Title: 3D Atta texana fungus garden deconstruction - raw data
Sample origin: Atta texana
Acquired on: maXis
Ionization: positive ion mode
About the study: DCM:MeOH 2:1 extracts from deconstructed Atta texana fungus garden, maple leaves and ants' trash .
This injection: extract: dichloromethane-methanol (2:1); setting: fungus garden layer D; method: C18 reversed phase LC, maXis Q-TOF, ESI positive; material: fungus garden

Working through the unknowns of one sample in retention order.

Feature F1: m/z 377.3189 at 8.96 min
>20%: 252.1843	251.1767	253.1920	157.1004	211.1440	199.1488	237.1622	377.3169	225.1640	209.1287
Best ion formula, uncertain: C28H41+. This scan alone may not settle the call. Some main peaks are unassigned, so the spectrum may be mixed.

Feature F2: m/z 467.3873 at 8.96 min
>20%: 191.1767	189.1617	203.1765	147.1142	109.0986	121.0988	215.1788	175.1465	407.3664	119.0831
Ion formula C32H51O2+; adduct and structure open. This scan alone may not settle the call. Some main peaks are unassigned, so the spectrum may be mixed.

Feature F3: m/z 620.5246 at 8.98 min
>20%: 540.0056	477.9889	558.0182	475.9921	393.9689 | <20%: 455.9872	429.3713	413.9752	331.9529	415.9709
Best ion formula, uncertain: C38H70NO5+. Some main peaks are unassigned, so the spectrum may be mixed.

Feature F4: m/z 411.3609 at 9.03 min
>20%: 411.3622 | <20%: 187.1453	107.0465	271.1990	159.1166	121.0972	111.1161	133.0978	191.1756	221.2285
Best ion formula, uncertain: C29H47O+.

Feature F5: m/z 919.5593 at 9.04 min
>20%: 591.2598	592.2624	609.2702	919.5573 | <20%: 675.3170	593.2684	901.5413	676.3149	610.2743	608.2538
Best ion formula, uncertain: C55H75N4O8+.
Fragment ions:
591.2598 C35H35N4O5+
609.2702 C35H37N4O6+
675.3170 C40H43N4O6+
676.3149 C41H44N2O7+•
919.5573 C55H75N4O8+ (precursor)

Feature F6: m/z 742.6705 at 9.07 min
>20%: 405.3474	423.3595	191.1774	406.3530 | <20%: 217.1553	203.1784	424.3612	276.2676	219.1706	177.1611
Ion formula C48H88NO4+; adduct and structure open. This scan alone may not settle the call. Some main peaks are unassigned, so the spectrum may be mixed.

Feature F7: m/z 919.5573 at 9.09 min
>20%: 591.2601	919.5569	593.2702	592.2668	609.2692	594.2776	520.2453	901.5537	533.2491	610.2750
Ion C55H75N4O8+, likely [M+H]+ of C55H74N4O8; structure open.
Fragment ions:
533.2491 C30H35N3O6+•
591.2601 C35H35N4O5+
593.2702 C32H39N3O8+•
594.2776 C32H40N3O8+
609.2692 C35H37N4O6+
610.2750 C35H38N4O6+•
919.5569 C55H75N4O8+ (precursor)

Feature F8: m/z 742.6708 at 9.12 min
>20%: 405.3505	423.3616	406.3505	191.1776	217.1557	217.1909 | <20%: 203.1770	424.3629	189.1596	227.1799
Ion formula C48H88NO4+; adduct and structure open. This scan alone may not settle the call.

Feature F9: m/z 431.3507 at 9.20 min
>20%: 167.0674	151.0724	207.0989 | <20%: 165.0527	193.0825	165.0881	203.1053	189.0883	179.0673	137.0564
Best ion formula, uncertain: C28H47O3+. This scan alone may not settle the call. Some main peaks are unassigned, so the spectrum may be mixed.

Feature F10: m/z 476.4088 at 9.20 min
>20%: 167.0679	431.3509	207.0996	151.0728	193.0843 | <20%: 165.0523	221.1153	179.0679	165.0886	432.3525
Best ion formula, uncertain: C30H54NO3+. This scan alone may not settle the call. Some main peaks are unassigned, so the spectrum may be mixed.

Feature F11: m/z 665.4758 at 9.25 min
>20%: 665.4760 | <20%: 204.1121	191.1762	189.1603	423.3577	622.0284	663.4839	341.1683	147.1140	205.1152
Best ion formula, uncertain: C40H66NaO6+. This scan alone may not settle the call.
Fragment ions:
423.3577 C28H48NaO+
665.4760 C40H66NaO6+ (precursor)

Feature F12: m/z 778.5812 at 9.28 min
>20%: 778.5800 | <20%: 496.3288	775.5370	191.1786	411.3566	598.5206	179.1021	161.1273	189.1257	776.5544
Best ion formula, uncertain: C43H81NNaO9+. This scan alone may not settle the call.

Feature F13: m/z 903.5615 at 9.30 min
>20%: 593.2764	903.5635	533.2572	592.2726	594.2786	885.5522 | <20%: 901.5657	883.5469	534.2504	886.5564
Best ion formula, uncertain: C55H75N4O7+.
Fragment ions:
533.2572 C35H35NO4+•
593.2764 C35H37N4O5+
885.5522 C55H73N4O6+
903.5635 C55H75N4O7+ (precursor)

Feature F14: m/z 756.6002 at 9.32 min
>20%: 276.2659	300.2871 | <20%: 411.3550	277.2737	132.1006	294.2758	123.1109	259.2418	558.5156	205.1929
Best ion formula, uncertain: C43H82NO9+. This scan alone may not settle the call.

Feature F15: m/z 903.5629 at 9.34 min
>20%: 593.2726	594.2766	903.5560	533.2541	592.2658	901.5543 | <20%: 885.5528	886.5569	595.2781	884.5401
Best ion formula, uncertain: C55H75N4O7+.
Fragment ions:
592.2658 C37H38NO6+
593.2726 C35H37N4O5+
884.5401 C55H72N4O6+•
885.5528 C55H73N4O6+
886.5569 C55H74N4O6+•

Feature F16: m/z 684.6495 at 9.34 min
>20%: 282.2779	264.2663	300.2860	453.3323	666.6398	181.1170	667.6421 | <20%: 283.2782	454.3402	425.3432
Ion formula C42H86NO5+; adduct and structure open. This scan alone may not settle the call.

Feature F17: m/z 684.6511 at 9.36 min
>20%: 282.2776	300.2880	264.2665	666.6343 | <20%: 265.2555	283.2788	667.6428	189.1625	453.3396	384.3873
Tentatively the lipid Cer 42:0;O4 (C42H85NO5, [M+H]+). This scan alone may not settle the call.
Fragment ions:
282.2776 C18H36NO+
300.2880 C18H38NO2+

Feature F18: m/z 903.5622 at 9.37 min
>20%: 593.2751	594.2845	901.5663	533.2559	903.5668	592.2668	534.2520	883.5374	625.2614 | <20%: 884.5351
Ion C55H75N4O7+, likely [M+H]+ of C55H74N4O7; structure open. Class: Tetrapyrroles and derivatives.
Fragment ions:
533.2559 C33H33N4O3+
534.2520 C34H34N2O4+•
592.2668 C37H38NO6+
593.2751 C35H37N4O5+
594.2845 C37H40NO6+
903.5668 C55H75N4O7+ (precursor)

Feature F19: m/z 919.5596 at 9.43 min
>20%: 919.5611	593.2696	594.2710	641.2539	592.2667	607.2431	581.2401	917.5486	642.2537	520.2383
Ion C55H75N4O8+, likely [M+H]+ of C55H74N4O8; structure open.
Fragment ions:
581.2401 C33H33N4O6+
593.2696 C32H39N3O8+•
607.2431 C36H35N2O7+
919.5611 C55H75N4O8+ (precursor)

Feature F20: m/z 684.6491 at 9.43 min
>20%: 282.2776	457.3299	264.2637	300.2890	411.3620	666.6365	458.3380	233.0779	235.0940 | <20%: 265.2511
Probably Cer 42:0;O4, C42H85NO5, as [M+H]+. Some main peaks are unassigned, so the spectrum may be mixed.

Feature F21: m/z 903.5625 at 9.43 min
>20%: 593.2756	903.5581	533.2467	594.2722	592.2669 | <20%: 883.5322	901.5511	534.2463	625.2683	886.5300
Ion C55H75N4O7+, likely [M+H]+ of C55H74N4O7; structure open. Class: Tetrapyrroles and derivatives.
Fragment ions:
534.2463 C31H36NO7+
592.2669 C37H38NO6+
593.2756 C35H37N4O5+
594.2722 C36H38N2O6+•
625.2683 C35H37N4O7+

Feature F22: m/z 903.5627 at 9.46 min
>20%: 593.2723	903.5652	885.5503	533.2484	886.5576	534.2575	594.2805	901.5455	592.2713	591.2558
Ion C55H75N4O7+, likely [M+H]+ of C55H74N4O7; structure open. Class: Tetrapyrroles and derivatives.
Fragment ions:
534.2575 C30H36N3O6+
592.2713 C37H38NO6+
593.2723 C35H37N4O5+
594.2805 C35H38N4O5+•
885.5503 C55H73N4O6+
886.5576 C55H74N4O6+•
903.5652 C55H75N4O7+ (precursor)

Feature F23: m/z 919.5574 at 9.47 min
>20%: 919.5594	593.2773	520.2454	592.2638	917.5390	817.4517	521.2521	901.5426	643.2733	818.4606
Ion C55H75N4O8+, likely [M+H]+ of C55H74N4O8; structure open. This scan alone may not settle the call.
Fragment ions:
592.2638 C32H38N3O8+
593.2773 C35H37N4O5+
643.2733 C35H39N4O8+
817.4517 C49H61N4O7+
818.4606 C51H64NO8+
901.5426 C55H73N4O7+
919.5594 C55H75N4O8+ (precursor)

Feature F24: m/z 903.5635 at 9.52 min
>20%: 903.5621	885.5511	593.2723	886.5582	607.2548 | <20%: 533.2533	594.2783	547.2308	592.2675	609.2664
Ion C55H75N4O7+, likely [M+H]+ of C55H74N4O7; structure open. Class: Tetrapyrroles and derivatives.
Fragment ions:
592.2675 C37H38NO6+
593.2723 C35H37N4O5+
607.2548 C35H35N4O6+
885.5511 C55H73N4O6+
886.5582 C55H74N4O6+•
903.5621 C55H75N4O7+ (precursor)

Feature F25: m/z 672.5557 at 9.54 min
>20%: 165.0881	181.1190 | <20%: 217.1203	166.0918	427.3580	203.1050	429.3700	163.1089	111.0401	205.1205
Best ion formula, uncertain: C42H74NO5+. This scan alone may not settle the call. Some main peaks are unassigned, so the spectrum may be mixed.

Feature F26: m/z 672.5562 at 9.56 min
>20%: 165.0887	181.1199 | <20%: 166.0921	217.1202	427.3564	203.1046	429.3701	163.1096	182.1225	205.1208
Best ion formula, uncertain: C42H74NO5+. This scan alone may not settle the call. Some main peaks are unassigned, so the spectrum may be mixed.

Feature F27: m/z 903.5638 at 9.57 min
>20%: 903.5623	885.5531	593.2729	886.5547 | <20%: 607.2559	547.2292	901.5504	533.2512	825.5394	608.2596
Ion C55H75N4O7+, likely [M+H]+ of C55H74N4O7; structure open. Class: Tetrapyrroles and derivatives.
Fragment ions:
533.2512 C32H37O7+
547.2292 C30H33N3O7+•
593.2729 C35H37N4O5+
607.2559 C35H35N4O6+
608.2596 C35H36N4O6+•
825.5394 C51H73N2O7+
885.5531 C55H73N4O6+
903.5623 C55H75N4O7+ (precursor)

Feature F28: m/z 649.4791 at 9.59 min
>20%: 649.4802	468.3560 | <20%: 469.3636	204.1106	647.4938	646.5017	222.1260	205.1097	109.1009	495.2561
Fragments with one fitting formula: 109.1009 C8H13+.

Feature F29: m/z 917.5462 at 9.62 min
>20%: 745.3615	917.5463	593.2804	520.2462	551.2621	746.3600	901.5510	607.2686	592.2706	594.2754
Not annotated.

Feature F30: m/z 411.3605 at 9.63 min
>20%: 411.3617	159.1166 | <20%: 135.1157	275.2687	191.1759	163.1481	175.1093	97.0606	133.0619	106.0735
Best ion formula, uncertain: C29H47O+.
